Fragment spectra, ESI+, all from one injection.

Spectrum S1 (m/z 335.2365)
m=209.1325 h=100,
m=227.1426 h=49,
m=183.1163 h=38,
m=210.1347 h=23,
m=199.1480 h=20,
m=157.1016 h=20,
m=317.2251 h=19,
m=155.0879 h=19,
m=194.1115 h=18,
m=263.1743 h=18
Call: Tentative composition C24H31O+. May be an in-source fragment. Elutes at 6.6 min.
Peaks:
  157.1016 C12H13+
  183.1163 C14H15+
  199.1480 C15H19+
  209.1325 C16H17+
  227.1426 C16H19O+
  317.2251 C24H29+ (H2O lost)

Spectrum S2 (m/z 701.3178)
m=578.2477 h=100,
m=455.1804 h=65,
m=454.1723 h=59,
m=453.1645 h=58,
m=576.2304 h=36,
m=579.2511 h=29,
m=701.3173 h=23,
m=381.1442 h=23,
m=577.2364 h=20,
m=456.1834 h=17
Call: C38H45N4O9+; most likely C38H44N4O9 as [M+H]+. No structure assigned. Likely class: Tetrapyrroles and derivatives. Elutes at 6.6 min.
Peaks:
  381.1442 C21H21N2O5+
  453.1645 C24H25N2O7+
  455.1804 C24H27N2O7+
  576.2304 C31H34N3O8+
  577.2364 C31H35N3O8+•
  578.2477 C31H36N3O8+
  701.3173 C38H45N4O9+ precursor
Structure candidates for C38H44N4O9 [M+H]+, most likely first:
  C=CC1=C(C)C(Cc2[nH]c(C3c4[nH]c(Cc5[nH]c(C=O)c(C)c5CCOC(=O)CC)c(C)c4C(=O)C3C(=O)OC)c(CCC(=O)O)c2C)NC1=O (in silico) (13%)
  not listed (87%)

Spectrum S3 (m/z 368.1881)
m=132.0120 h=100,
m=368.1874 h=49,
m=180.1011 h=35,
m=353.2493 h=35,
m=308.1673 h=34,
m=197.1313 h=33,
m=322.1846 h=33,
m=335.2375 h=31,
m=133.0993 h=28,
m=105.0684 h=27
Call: Tentative composition C19H30NO4S+. Elutes at 6.7 min.
Peaks:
  132.0120 C4H6NO2S+
  180.1011 C10H14NO2+
  197.1313 C15H17+
  308.1673 C17H26NO2S+ (C2H4O2 lost)
  322.1846 C18H28NO2S+ (CH2O2 lost)
  368.1874 C19H30NO4S+ precursor

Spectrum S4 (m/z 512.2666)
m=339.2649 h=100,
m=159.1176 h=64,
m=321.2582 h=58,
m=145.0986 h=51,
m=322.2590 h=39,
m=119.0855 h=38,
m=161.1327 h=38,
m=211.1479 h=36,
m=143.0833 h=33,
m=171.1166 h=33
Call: Tentative composition C26H42NO7S+. Elutes at 6.7 min.
Peaks:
  119.0855 C9H11+
  159.1176 C12H15+
  161.1327 C12H17+
  171.1166 C13H15+
  211.1479 C16H19+
  322.2590 C16H36NO5+
Structure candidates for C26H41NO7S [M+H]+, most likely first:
  CC(CCC(=O)NCC(=O)O)C1CCC2C3CC=C4CC(OS(=O)(=O)O)CCC4(C)C3CCC12C (12%)
  not listed (88%)

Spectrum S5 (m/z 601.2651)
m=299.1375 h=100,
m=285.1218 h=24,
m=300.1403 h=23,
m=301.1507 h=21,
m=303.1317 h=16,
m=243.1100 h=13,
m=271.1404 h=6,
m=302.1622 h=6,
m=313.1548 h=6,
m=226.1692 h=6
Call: Tentative composition C33H37N4O7+. Likely class: Tetrapyrroles and derivatives. Elutes at 6.7 min.
Peaks:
  271.1404 C11H19N4O4+
  285.1218 C16H17N2O3+
  299.1375 C17H19N2O3+
  301.1507 C12H21N4O5+
  303.1317 C16H19N2O4+
  313.1548 C18H21N2O3+
Structure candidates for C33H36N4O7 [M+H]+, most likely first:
  C=CC1=C(C)C(=Cc2[nH]c(Cc3[nH]c(C=C4NC(=O)C(C)=C4C=C)c(C)c3CCC(=O)O)c(CCC(=O)O)c2C)N(O)C1=O (7%)
  C=CC1=C(C)C(=Cc2[nH]c(Cc3[nH]c(C=C4NC(=O)C(C)=C4C=C)c(C)c3CCC(=O)O)c(CCC(=O)O)c2C)[NH+]([O-])C1=O (5%)
  not listed (88%)

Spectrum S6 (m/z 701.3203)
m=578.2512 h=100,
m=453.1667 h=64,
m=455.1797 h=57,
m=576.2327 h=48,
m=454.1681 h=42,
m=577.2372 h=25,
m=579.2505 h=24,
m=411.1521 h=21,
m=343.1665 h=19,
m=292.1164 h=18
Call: C38H45N4O9+; most likely C38H44N4O9 as [M+H]+. No structure assigned. Likely class: Tetrapyrroles and derivatives. Elutes at 6.7 min.
Peaks:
  292.1164 C15H18NO5+
  454.1681 C19H26N4O9+•
  455.1797 C24H27N2O7+
  577.2372 C31H35N3O8+•
  579.2505 C35H35N2O6+
Structure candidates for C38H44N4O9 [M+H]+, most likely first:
  C=CC1=C(C)C(Cc2[nH]c(C3c4[nH]c(Cc5[nH]c(C=O)c(C)c5CCOC(=O)CC)c(C)c4C(=O)C3C(=O)OC)c(CCC(=O)O)c2C)NC1=O (in silico) (13%)
  not listed (87%)

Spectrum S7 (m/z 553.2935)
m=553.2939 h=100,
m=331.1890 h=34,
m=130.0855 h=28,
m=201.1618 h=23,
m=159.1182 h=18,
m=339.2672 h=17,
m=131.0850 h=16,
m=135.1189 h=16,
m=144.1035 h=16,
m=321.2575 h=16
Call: Tentative composition C28H45N2O7S+. This ion alone may not settle the call. Elutes at 6.8 min.
Peaks:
  130.0855 C6H12NO2+
  131.0850 C10H11+
  331.1890 C20H27O4+
  339.2672 C24H35O+
  553.2939 C28H45N2O7S+ precursor

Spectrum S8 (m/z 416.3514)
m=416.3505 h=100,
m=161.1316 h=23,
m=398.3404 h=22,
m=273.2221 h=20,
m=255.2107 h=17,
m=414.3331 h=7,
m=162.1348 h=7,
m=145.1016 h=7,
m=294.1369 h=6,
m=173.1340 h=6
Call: [M+H]+ of C27H45NO2; best candidate, uncertain: Tomatidine, CC1CCC2(NC1)OC1CC3C4CCC5CC(O)CCC5(C)C4CCC3(C)C1C2C. Elutes at 6.8 min.

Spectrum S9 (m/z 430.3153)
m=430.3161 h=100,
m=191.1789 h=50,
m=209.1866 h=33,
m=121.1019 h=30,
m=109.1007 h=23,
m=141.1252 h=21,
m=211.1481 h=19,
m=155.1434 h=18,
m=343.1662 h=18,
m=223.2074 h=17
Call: Ion formula C23H44NO6+; adduct and structure open. A better scan would help confirm this. Elutes at 6.8 min.

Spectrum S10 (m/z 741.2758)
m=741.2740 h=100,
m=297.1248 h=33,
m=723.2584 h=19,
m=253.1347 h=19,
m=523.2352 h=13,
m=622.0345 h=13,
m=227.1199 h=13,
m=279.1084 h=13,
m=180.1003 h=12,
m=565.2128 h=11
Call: No confident match or formula. Elutes at 6.8 min.

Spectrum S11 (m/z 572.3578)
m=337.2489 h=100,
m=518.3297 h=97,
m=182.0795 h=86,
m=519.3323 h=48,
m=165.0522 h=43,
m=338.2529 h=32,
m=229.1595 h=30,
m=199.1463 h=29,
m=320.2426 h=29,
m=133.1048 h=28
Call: Ion formula C33H50NO7+; adduct and structure open. Elutes at 6.9 min.

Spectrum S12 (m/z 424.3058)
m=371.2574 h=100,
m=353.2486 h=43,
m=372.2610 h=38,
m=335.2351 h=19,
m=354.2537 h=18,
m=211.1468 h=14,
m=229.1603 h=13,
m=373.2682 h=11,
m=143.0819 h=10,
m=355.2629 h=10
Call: Likely 3-Dehydrocholic acid, CC(CCC(=O)O)C1CCC2C3C(O)CC4CC(=O)CCC4(C)C3CC(O)C12C or a close isomer (C24H38O5, [M+NH4]+). Elutes at 7.0 min.
Peaks:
  211.1468 C16H19+
  335.2351 C24H31O+ (H11NO4 lost)
  353.2486 C24H33O2+ (H9NO3 lost)
  371.2574 C24H35O3+ (2 H2O + NH3 lost)
Structure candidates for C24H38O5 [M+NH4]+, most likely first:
  3-Dehydrocholic acid, CC(CCC(=O)O)C1CCC2C3C(O)CC4CC(=O)CCC4(C)C3CC(O)C12C (36%)
  not listed (64%)

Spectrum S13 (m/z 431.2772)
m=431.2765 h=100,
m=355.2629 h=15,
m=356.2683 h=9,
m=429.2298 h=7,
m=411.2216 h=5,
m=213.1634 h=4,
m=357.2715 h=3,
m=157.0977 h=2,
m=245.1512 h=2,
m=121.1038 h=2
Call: Tentative composition C24H40NaO5+. Elutes at 7.1 min.
Peaks:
  213.1634 C16H21+
  245.1512 C14H22NaO2+
  355.2629 C24H35O2+ (H5NaO3 lost)
  431.2765 C24H40NaO5+ precursor

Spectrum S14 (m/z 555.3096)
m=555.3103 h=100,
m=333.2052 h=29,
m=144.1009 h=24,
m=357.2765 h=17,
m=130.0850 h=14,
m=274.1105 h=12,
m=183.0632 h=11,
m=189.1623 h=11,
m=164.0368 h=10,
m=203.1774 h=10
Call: No annotation. Elutes at 7.1 min.

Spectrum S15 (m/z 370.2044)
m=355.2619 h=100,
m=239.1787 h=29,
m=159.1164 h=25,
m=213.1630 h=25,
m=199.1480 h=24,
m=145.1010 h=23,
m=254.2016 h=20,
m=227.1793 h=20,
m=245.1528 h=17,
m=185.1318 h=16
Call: Tentative composition C19H32NO4S+. A better scan would help confirm this. Elutes at 7.2 min.
Peaks:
  145.1010 C11H13+
  159.1164 C12H15+
  185.1318 C14H17+
  199.1480 C15H19+
  213.1630 C16H21+
  227.1793 C17H23+
  239.1787 C18H23+
  245.1528 C16H21O2+

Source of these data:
Organisms in the study include: Homo sapiens, Rattus norvegicus
MS platform: maXis
Preparation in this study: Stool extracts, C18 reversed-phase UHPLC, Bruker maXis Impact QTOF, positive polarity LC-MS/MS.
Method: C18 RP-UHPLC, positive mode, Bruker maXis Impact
Material: stool
Study: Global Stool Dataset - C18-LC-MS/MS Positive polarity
